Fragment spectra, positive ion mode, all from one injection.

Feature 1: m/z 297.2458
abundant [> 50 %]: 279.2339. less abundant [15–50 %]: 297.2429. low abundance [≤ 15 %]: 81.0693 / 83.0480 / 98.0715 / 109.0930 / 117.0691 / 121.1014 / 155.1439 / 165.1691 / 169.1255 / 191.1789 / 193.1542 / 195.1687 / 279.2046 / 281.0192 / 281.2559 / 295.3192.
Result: Precursor loses H2O to 279.2339. By mass alone: 81.0693 C6H9+. RT = 259 s

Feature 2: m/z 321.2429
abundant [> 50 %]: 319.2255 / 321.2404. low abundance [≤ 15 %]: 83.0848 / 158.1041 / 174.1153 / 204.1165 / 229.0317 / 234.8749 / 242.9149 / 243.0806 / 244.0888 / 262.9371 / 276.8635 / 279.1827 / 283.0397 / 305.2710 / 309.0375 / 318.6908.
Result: Tentative composition C20H33O3+. RT = 256 s

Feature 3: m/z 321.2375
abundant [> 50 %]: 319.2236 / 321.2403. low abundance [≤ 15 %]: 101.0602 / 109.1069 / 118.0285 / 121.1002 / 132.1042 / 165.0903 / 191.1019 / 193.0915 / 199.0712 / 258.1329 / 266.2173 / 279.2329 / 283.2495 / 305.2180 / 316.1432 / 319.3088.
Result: By mass alone: 121.1002 C9H13+, 101.0602 C5H9O2+. Ranked ion formulas (unconfirmed): C15H33N2O5+ (43% of fragment height). RT = 265 s

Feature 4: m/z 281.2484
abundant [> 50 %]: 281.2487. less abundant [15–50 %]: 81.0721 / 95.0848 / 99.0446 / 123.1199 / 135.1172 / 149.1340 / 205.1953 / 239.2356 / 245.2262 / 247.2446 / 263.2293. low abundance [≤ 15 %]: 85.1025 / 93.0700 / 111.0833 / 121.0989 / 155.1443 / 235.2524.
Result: Tentative composition C18H33O2+. RT = 269 s

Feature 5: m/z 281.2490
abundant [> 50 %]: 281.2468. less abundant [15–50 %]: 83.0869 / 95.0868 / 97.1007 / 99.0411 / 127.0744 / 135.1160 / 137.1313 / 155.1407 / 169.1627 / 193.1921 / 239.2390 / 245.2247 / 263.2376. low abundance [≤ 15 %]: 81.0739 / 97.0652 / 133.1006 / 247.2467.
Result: Precursor loses H2O to 263.2376, C2H2O to 239.2390. By mass alone: 97.0652 C6H9O+. RT = 260 s

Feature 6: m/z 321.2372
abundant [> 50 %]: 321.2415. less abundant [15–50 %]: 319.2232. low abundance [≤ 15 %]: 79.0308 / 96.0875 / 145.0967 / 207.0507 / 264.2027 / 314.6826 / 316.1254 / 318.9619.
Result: Ranked ion formulas (unconfirmed): C15H33N2O5+ (38% of fragment height). RT = 269 s

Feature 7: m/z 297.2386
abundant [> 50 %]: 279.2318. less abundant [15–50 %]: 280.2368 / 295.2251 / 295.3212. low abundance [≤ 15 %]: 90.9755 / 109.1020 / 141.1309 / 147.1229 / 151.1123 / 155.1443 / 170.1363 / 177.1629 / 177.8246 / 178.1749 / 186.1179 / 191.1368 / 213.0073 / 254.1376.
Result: By mass alone: 147.1229 C5H15N4O+. RT = 274 s

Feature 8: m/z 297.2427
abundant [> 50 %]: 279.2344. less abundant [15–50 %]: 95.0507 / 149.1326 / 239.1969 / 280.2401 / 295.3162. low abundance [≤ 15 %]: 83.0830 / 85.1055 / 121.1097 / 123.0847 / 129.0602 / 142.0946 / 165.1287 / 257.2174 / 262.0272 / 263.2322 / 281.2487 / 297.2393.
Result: Ion formula C18H33O3+; adduct and structure open. RT = 256 s

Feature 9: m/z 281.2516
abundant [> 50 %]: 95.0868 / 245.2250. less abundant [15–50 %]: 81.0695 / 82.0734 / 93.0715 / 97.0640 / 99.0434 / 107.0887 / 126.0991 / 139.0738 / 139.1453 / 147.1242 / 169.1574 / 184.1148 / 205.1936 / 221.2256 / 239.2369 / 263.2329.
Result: By mass alone: 81.0695 C6H9+. RT = 258 s

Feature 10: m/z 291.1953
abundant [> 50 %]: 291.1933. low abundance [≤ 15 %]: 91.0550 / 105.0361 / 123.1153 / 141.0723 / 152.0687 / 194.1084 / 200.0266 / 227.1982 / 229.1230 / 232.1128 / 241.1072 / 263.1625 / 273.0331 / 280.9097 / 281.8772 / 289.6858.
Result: Tentative composition C18H27O3+. RT = 263 s

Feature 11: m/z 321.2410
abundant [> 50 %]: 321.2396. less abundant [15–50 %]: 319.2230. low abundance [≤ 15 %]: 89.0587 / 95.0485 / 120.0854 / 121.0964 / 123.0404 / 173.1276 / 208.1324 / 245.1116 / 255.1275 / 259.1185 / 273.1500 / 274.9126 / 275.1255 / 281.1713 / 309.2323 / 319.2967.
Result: Tentative composition C20H33O3+. A better scan would help confirm this. RT = 257 s

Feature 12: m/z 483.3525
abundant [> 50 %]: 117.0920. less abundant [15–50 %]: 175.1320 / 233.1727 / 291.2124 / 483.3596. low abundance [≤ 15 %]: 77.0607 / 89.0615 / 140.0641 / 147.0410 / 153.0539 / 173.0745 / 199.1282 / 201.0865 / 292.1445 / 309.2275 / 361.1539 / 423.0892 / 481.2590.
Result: Ion formula C24H51O9+; adduct and structure open. A better scan would help confirm this. RT = 265 s

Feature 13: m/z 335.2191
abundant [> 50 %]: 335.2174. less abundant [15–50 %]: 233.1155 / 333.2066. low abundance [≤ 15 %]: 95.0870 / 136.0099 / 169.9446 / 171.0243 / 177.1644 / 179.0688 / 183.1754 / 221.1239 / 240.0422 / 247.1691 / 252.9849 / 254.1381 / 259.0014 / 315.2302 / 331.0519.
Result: Tentative composition C18H32NaO4+. RT = 257 s

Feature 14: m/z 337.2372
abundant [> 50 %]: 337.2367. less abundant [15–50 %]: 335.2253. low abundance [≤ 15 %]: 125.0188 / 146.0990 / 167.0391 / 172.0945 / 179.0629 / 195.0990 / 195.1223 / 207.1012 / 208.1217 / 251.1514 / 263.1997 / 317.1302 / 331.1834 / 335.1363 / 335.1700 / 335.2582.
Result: Tentative composition C20H33O4+. A better scan would help confirm this. RT = 255 s

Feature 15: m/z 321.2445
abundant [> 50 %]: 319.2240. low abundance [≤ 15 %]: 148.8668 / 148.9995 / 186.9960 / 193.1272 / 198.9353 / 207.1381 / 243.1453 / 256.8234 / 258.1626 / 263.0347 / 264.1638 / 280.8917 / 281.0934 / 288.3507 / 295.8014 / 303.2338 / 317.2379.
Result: Tentative composition C20H33O3+. A better scan would help confirm this. RT = 262 s

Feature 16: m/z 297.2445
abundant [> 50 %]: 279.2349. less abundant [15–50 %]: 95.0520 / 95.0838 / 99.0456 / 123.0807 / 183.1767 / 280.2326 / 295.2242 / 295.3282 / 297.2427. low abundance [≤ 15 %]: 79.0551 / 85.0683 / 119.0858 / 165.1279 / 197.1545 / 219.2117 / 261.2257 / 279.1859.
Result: Tentative composition C18H33O3+. A better scan would help confirm this. RT = 270 s

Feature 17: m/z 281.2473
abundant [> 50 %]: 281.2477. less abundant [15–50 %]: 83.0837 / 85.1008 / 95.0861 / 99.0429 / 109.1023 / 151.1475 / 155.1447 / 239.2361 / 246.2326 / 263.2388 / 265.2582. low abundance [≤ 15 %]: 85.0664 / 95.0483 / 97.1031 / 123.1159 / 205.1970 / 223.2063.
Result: Ion formula C18H33O2+; adduct and structure open. RT = 273 s

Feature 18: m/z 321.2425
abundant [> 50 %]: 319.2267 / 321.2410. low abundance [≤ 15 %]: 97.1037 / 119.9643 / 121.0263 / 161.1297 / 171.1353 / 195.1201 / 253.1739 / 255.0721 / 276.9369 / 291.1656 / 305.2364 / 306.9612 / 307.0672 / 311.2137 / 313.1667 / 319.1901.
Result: Ion formula C20H33O3+; adduct and structure open. RT = 263 s

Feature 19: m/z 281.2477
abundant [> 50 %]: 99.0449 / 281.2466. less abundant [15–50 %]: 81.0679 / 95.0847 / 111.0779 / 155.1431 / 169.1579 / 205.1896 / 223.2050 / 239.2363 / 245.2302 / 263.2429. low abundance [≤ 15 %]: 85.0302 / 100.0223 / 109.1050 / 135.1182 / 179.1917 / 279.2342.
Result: Ion formula C18H33O2+; adduct and structure open. RT = 275 s

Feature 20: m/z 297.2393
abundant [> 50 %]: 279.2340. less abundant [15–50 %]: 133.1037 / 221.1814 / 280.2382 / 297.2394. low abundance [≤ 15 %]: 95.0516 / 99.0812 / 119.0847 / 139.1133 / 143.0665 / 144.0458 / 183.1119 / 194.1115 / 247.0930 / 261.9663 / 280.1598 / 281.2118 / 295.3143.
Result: Unknown. RT = 258 s

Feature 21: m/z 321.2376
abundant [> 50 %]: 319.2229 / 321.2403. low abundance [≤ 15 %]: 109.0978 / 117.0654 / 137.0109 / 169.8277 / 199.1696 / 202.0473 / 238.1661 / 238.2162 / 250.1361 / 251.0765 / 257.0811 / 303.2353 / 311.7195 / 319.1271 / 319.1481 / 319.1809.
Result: By mass alone: 117.0654 C4H9N2O2+. Ranked ion formulas (unconfirmed): C15H33N2O5+ (40% of fragment height). RT = 273 s

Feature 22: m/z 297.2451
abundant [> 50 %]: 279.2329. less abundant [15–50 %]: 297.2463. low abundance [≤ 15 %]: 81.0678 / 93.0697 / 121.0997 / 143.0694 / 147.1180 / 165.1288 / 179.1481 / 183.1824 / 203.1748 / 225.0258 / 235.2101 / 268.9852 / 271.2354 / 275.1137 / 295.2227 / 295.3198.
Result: Precursor loses H2O to 279.2329. By mass alone: 93.0697 C7H9+. RT = 255 s

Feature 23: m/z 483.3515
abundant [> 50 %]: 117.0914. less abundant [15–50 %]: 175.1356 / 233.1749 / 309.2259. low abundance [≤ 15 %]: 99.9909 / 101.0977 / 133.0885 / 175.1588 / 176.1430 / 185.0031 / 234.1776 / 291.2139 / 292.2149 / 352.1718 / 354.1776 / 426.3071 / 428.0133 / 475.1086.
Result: [M+H]+ of C24H50O9, probably PPG (8), CC(O)COC(C)COC(C)COC(C)COC(C)COC(C)COC(C)COC(C)CO. RT = 264 s

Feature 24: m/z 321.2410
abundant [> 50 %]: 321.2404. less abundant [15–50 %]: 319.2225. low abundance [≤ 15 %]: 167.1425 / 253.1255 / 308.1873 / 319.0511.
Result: Tentative composition C20H33O3+. A better scan would help confirm this. RT = 270 s

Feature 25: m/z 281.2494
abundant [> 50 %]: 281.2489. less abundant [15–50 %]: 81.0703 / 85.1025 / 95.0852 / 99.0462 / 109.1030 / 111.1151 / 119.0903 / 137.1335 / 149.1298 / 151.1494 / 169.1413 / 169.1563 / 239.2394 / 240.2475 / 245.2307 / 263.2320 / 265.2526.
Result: Tentative composition C18H33O2+. A better scan would help confirm this. RT = 257 s

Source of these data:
MS platform: maXis
Study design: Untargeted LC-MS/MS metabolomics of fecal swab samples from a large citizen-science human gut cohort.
Run type: blank
Project: AmericanGut3K dataset
MassIVE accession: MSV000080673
